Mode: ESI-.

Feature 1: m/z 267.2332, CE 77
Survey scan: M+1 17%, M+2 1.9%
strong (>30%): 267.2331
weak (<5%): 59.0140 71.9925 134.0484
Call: Best ion formula, uncertain: C17H31O2-. This scan alone may not settle the call. Observed at 2.2 min.

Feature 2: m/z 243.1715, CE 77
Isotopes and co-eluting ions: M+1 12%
strong (>30%): 130.0877 [C6H12NO2- (C6H11NO lost)] 199.1819 [C11H23N2O- (CO2 lost)] 243.1716 [C12H23N2O3- precursor]
medium (5-30%): 59.0143 [C2H3O2- (C10H20N2O lost)] 240.2251
Call: C12H23N2O3-; most likely C12H24N2O3 as [M-H]-. No structure assigned. Likely class: Carboxylic acids and derivatives. Confidence 0.97. Observed at 2.2 min.
Candidates for C12H24N2O3 [M-H]-, with the chance of each: Leucylleucine, CC(C)CC(N)C(=O)NC(CC(C)C)C(=O)O (30%) | H-Leu-Ile-OH, CCC(C)C(NC(=O)C(N)CC(C)C)C(=O)O (13%) | H-Ile-Leu-OH, CCC(C)C(N)C(=O)NC(CC(C)C)C(=O)O (5%) | Isoleucylisoleucine, CCC(C)C(N)C(=O)NC(C(=O)O)C(C)CC (4%) | something else (48%)

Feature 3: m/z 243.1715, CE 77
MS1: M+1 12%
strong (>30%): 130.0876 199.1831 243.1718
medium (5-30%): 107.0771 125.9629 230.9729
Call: C12H23N2O3-; most likely C12H24N2O3 as [M-H]-. No structure assigned. Observed at 2.2 min.

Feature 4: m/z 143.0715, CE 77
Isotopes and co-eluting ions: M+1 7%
strong (>30%): 99.0816 [C6H11O- (CO2 lost)] 143.0718 [C7H11O3- precursor]
medium (5-30%): 43.0227 71.0500 [C4H7O- (C3H4O2 lost)]
Call: C7H11O3-; most likely C7H12O3 as [M-H]-. No structure assigned. Confidence 0.89. Observed at 2.2 min.
Candidates for C7H12O3 [M-H]-, with the chance of each: 7-oxoheptanoic acid, O=CCCCCCC(=O)O (15%) | 5-methyl-4-oxohexanoic acid, CC(C)C(=O)CCC(=O)O (5%) | hex-2-en-3-yl hydrogen carbonate, CC=C(CCC)OC(=O)O (5%) | something else (75%)

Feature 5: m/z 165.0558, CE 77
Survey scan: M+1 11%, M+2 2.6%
strong (>30%): 79.9576 91.9327 92.0271 [C6H4O-•] 93.0351 [C6H5O- (C3H4O2 lost)] 119.0501 [C8H7O- (CH2O2 lost)] 147.0456 [C9H7O2- (H2O lost)] 149.0097 165.0561 [C9H9O3- precursor]
Call: The ion is C9H9O3-. Likely class: Phenylpropanoic acids. Confidence 1.00. Observed at 2.2 min.

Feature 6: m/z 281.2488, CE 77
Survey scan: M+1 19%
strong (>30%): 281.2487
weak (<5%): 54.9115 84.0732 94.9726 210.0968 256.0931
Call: The ion is C18H33O2-. May be an in-source fragment. Observed at 2.2 min.

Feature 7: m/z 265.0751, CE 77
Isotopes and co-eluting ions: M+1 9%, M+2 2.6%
strong (>30%): 59.0140 [C2H3O2-] 96.9604 [HO4S- (C10H16O2 lost)]
medium (5-30%): 53.9339 79.9576 112.9213
Call: Best ion formula, uncertain: C10H17O6S-. This scan alone may not settle the call. Confidence 0.87. Observed at 2.2 min.

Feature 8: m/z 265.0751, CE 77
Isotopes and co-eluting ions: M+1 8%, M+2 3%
strong (>30%): 59.0139 [C2H3O2-]
medium (5-30%): 85.0297 [C4H5O2- (C6H12O4S lost)] 96.9605 [HO4S- (C10H16O2 lost)] 175.8875 210.9708
weak (<5%): 262.3081
Call: C10H17O6S-; most likely C10H18O6S as [M-H]-. No structure assigned. This scan alone may not settle the call. Confidence 0.74. Observed at 2.2 min.

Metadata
Sample origin: Escherichia coli
Acquired on: Thermo Orbitrap Exploris 240
Dose: 4x MIC
Strain: clinical isolate
Material: bacterial cell pellet
Time: 4 h
Dataset: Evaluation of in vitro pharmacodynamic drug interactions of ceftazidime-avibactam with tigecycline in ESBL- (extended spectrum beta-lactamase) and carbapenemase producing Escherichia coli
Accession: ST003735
